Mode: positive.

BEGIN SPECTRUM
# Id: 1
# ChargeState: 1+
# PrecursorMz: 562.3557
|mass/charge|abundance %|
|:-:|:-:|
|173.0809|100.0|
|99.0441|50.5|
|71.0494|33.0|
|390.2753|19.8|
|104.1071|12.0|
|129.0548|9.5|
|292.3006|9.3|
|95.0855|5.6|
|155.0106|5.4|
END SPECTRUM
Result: Ranked ion formulas (unconfirmed): C32H52NO5S+ (96% of fragment height). Fragments with one fitting formula: 129.0548 C6H9O3+, 104.1071 C5H14NO+, 99.0441 C5H7O2+, 95.0855 C7H11+, 71.0494 C4H7O+. tR 413 s.

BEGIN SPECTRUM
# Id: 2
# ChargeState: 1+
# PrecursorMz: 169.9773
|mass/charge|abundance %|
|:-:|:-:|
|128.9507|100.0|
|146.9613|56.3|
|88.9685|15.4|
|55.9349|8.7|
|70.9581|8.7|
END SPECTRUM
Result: Likely inorganic or metal-containing ion. tR 411 s.

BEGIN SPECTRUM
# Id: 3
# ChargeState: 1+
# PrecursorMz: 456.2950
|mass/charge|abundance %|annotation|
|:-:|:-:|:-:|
|238.1435|100.0|C13H20NO3+|
|266.1395|40.6|C14H20NO4+|
|127.0388|39.4|C6H7O3+|
|382.2235|36.0|C20H32NO6+|
|200.1273|28.3|C10H18NO3+|
|99.0442|24.7|C5H7O2+|
|340.2124|21.7|C18H30NO5+|
|109.0286|18.3|C6H5O2+|
|145.0499|6.6|C6H9O4+|
|184.0733|5.5||
|182.0806|4.7|C9H12NO3+|
|207.2303|4.6||
|265.7730|4.0||
END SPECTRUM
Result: Tentative composition C24H42NO7+. tR 406 s.

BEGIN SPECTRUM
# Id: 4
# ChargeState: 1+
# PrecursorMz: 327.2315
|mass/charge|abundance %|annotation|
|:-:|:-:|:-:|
|327.2318|100.0|C22H31O2+ (precursor)|
|87.0440|35.7|C4H7O2+|
|225.1641|24.1|C17H21+|
|95.0159|23.4||
|265.1950|22.3|C20H25+|
|141.0913|17.4|C8H13O2+|
|294.2142|15.0||
|223.1489|13.9|C17H19+|
|143.0857|11.7|C11H11+|
|185.1326|11.4|C14H17+|
|73.0287|10.8|C3H5O2+|
|97.0648|10.8|C6H9O+|
|159.1167|9.3|C12H15+|
|173.1323|8.4|C13H17+|
|183.1167|8.2|C14H15+|
|107.0855|5.0|C8H11+|
|77.0058|4.7||
|171.1169|4.4|C13H15+|
|81.0700|4.3|C6H9+|
|93.0699|4.2|C7H9+|
|113.0600|4.1|C6H9O2+|
|95.0858|4.1|C7H11+|
|181.1013|4.0|C14H13+|
|310.3101|4.0||
|213.1650|3.7||
|109.1012|3.7|C8H13+|
|71.0860|3.5|C5H11+|
|199.1478|3.3|C15H19+|
END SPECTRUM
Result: Tentative composition C22H31O2+. tR 415 s.

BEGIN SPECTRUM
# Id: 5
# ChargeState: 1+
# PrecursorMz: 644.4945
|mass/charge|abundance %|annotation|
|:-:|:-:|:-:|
|89.0598|100.0|C4H9O2+|
|133.0859|62.2|C6H13O3+|
|177.1125|19.1|C8H17O4+|
|87.0442|7.5|C4H7O2+|
|459.2806|7.4|C20H43O11+|
|86.0966|4.8||
|461.3255|4.3||
END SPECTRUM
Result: Ion C32H70NO11+, likely [M+NH4]+ of C32H66O11; structure open. Class: Organooxygen compounds. tR 416 s.
Structure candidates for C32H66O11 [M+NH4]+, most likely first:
  CCCCCCCCCCCCOCCOCCOCCOCCOCCOCCOCCOCCOCCOCCO 37%
  CC(C)CC(C)CC(CC(C)C)OCCOCCOCCOCCOCCOCCOCCOCCOCCOCCO 6%
  CCCCCCCCCCC(C)OCCOCCOCCOCCOCCOCCOCCOCCOCCOCCO (in silico) 4%
  something else 53%

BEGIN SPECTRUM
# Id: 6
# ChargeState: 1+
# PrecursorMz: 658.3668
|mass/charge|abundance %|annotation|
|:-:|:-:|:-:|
|146.9819|100.0|C2H5NaO4P+|
|86.0965|90.5|C5H12N+|
|475.3025|75.1||
|184.0739|70.4||
|71.0859|24.0|C5H11+|
|89.0598|13.2|C4H9O2+|
|599.2973|12.7|C28H49NaO10P+|
|57.0704|12.6|C4H9+|
|476.3058|11.6||
|81.0702|9.3|C6H9+|
|95.0859|9.2|C7H11+|
|564.1109|8.4||
|555.6946|7.9||
|141.0552|7.7|C7H9O3+|
|152.0977|7.5||
|217.1322|7.1||
|133.0854|6.9|C6H13O3+|
|81.0332|6.9|C5H5O+|
|124.9996|6.8||
|416.0450|6.3||
|113.0599|5.9|C6H9O2+|
|203.9234|5.6||
|125.8315|5.4||
|67.0546|5.0|C5H7+|
|55.0185|4.3|C3H3O+|
END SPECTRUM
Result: Tentative composition C31H58NNaO10P+. tR 414 s.

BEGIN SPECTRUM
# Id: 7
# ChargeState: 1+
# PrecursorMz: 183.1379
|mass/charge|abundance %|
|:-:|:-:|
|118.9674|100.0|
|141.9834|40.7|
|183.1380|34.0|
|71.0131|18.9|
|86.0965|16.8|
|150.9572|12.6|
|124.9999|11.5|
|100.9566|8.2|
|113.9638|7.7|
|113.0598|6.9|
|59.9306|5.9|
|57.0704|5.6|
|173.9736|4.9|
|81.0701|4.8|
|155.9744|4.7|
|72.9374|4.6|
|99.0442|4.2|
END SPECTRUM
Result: Fragments with one fitting formula: 113.0598 C6H9O2+, 71.0131 C3H3O2+, 57.0704 C4H9+. tR 412 s.

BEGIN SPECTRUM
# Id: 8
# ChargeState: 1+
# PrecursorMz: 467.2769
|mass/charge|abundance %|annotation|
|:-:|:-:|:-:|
|313.2726|100.0|C19H37O3+|
|155.0102|58.3|C3H8O5P+|
|57.0703|28.5|C4H9+|
|71.0860|23.6|C5H11+|
|98.9842|17.6|H4O4P+|
|95.0854|14.6|C7H11+|
|81.0700|12.7|C6H9+|
|109.1014|7.9|C8H13+|
|85.1013|7.4|C6H13+|
|314.2777|7.0||
|67.0547|6.8|C5H7+|
|83.0857|6.7|C6H11+|
|69.0703|4.7|C5H9+|
|212.1283|4.4||
END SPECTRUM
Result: Tentative composition C22H44O8P+. Class: Glycerophospholipids. tR 406 s.

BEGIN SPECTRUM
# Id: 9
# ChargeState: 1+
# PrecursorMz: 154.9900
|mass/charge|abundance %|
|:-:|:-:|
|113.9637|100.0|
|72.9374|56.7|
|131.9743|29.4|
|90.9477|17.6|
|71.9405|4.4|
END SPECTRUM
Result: Likely inorganic or metal-containing ion. tR 407 s.

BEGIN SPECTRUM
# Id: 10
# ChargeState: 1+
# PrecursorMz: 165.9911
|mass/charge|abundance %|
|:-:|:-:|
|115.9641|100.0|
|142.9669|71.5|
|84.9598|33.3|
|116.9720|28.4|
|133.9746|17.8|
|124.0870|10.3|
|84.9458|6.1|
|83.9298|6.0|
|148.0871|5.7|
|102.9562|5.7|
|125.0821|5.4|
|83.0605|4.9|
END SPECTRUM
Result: Likely inorganic or metal-containing ion. tR 408 s.

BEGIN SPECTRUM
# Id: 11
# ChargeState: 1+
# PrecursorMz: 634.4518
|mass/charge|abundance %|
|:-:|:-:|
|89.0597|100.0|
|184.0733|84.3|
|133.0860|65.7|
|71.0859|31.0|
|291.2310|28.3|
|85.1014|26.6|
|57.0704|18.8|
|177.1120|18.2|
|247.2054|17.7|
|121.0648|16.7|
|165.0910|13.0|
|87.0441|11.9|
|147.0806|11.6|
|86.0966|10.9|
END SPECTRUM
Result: Fragments with one fitting formula: 133.0860 C6H13O3+, 121.0648 C8H9O+, 89.0597 C4H9O2+, 87.0441 C4H7O2+, 86.0966 C5H12N+, 85.1014 C6H13+, 71.0859 C5H11+, 57.0704 C4H9+. tR 411 s.

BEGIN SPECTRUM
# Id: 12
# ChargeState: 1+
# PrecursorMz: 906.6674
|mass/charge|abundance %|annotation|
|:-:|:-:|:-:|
|59.0496|100.0|C3H7O+|
|117.0910|29.8|C6H13O2+|
|175.1333|11.8|C9H19O3+|
|184.0733|11.6|C9H12O4+•|
|57.0339|10.9|C3H5O+|
|115.0755|9.8|C6H11O2+|
|99.0807|5.5|C6H11O+|
END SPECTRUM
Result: [M+NH4]+ of C45H92O16, probably CC(O)COC(C)COC(C)COC(C)COC(C)COC(C)COC(C)COC(C)COC(C)COC(C)COC(C)COC(C)COC(C)COC(C)COC(C)CO. Class: Organooxygen compounds. tR 410 s.
Structure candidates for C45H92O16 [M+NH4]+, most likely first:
  CC(O)COC(C)COC(C)COC(C)COC(C)COC(C)COC(C)COC(C)COC(C)COC(C)COC(C)COC(C)COC(C)COC(C)COC(C)CO 77%
  something else 23%

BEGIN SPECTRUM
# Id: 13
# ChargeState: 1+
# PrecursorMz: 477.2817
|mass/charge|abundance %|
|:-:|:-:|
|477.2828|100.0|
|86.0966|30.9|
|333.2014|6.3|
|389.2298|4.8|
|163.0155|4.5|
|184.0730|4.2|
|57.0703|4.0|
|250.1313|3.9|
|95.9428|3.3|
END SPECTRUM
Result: Fragments with one fitting formula: 86.0966 C5H12N+, 57.0703 C4H9+. tR 410 s.

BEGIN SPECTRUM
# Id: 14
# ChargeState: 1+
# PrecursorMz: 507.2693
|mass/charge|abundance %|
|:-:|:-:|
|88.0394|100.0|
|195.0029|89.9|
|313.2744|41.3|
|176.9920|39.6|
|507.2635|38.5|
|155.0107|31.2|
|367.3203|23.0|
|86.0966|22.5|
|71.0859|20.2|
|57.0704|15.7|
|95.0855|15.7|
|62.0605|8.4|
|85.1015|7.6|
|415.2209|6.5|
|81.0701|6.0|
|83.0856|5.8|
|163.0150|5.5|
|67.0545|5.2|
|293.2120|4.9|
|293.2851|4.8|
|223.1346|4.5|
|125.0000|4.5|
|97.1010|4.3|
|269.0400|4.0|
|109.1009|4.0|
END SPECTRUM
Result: Fragments with one fitting formula: 95.0855 C7H11+, 88.0394 C3H6NO2+, 86.0966 C5H12N+, 85.1015 C6H13+, 83.0856 C6H11+, 81.0701 C6H9+, 71.0859 C5H11+, 67.0545 C5H7+, 62.0605 C2H8NO+, 57.0704 C4H9+. tR 414 s.

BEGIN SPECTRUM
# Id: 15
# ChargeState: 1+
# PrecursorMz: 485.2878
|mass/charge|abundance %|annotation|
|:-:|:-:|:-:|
|313.2734|100.0|C19H37O3+|
|210.1126|35.7||
|71.0858|31.6|C5H11+|
|89.0598|25.7|C4H9O2+|
|57.0704|22.0|C4H9+|
|133.1012|18.5|C10H13+|
|121.0648|16.9|C8H9O+|
|133.0860|15.8|C6H13O3+|
|95.0856|15.3|C7H11+|
|85.1014|12.5|C6H13+|
|211.1161|7.6||
|155.0099|7.2|C3H8O5P+|
|314.2785|7.1||
|313.3074|6.5||
|165.0903|5.7|C10H13O2+|
|228.1236|4.9||
|270.1325|4.5||
|98.9843|4.3|H4O4P+|
END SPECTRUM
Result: Probably LPG 16:0, C22H45O9P, as [M+H]+. tR 414 s.

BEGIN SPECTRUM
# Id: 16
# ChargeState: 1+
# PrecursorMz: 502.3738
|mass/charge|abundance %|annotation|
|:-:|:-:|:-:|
|89.0598|100.0||
|133.0860|61.1||
|121.0649|46.5|C8H9O+|
|71.0859|45.8|C5H11+|
|165.0912|37.6|C10H13O2+|
|359.2064|37.5|C18H31O7+|
|85.1013|28.4|C6H13+|
|291.2309|24.6||
|247.2056|21.1|C17H27O+|
|209.1173|16.7|C12H17O3+|
|57.0704|15.9|C4H9+|
|177.1125|13.6||
|485.3474|6.4|C27H49O7+|
|87.0442|5.4|C4H7O2+|
|147.0802|5.0|C10H11O+|
|149.0966|4.6|C10H13O+|
END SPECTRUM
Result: Tentatively CCCCCCCCCc1ccc(OCCOCCOCCOCCOCCOCCO)cc1 or a related isomer (C27H48O7, [M+NH4]+). Class: Benzene and substituted derivatives. tR 413 s.
Structure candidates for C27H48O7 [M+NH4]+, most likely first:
  CCCCCCC(C)(C)c1ccc(OCCOCCOCCOCCOCCOCCO)cc1 21%
  CCCCCCCCCc1ccc(OCCOCCOCCOCCOCCOCCO)cc1 14%
  something else 65%

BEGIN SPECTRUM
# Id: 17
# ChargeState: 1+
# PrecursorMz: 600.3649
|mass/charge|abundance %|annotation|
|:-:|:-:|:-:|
|237.1124|100.0|C13H17O4+|
|81.0336|67.6|C5H5O+|
|135.0805|31.0|C9H11O+|
|211.0964|29.8|C11H15O4+|
|364.2616|23.3|C18H39NO4P+|
|137.0598|19.5|C8H9O2+|
|86.0966|11.1|C5H12N+|
|81.0701|8.6|C6H9+|
|163.0756|8.1|C10H11O2+|
|121.0652|7.6|C8H9O+|
|146.9812|7.3|C2H5NaO4P+|
|266.2841|7.1|C18H36N+|
|79.0547|6.4|C6H7+|
|541.2922|6.4|C26H47NaO8P+|
|59.0496|5.6|C3H7O+|
|93.0700|5.5|C7H9+|
|67.0547|5.4|C5H7+|
|95.0858|5.3|C7H11+|
|362.0299|5.0||
|388.1295|4.9||
|86.9828|4.5||
|240.0689|4.5||
END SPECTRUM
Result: Ion C29H56NNaO8P+, likely [M+Na]+ of C29H56NO8P; structure open. Class: Glycerophospholipids. This scan alone may not settle the call. tR 409 s.

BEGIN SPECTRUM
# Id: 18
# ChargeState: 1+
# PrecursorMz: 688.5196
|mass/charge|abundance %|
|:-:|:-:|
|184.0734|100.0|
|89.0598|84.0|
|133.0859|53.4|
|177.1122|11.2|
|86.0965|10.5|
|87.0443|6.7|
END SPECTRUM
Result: Fragments with one fitting formula: 133.0859 C6H13O3+, 89.0598 C4H9O2+, 87.0443 C4H7O2+, 86.0965 C5H12N+. tR 415 s.

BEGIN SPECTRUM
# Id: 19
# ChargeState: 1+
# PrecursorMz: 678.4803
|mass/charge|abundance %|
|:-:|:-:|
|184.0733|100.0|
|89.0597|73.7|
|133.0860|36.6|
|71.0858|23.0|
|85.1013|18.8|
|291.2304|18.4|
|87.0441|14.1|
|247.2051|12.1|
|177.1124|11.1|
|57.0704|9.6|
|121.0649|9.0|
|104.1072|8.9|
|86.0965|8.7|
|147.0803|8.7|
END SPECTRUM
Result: Fragments with one fitting formula: 133.0860 C6H13O3+, 121.0649 C8H9O+, 104.1072 C5H14NO+, 89.0597 C4H9O2+, 87.0441 C4H7O2+, 86.0965 C5H12N+, 85.1013 C6H13+, 71.0858 C5H11+, 57.0704 C4H9+. tR 410 s.

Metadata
Source: Mus musculus
Instrument: Q Exactive
Preparation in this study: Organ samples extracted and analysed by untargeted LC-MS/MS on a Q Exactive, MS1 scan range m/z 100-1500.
Run details: sex: female; material: lung
Study: ABX 3D Mouse Plates 22-28
Repository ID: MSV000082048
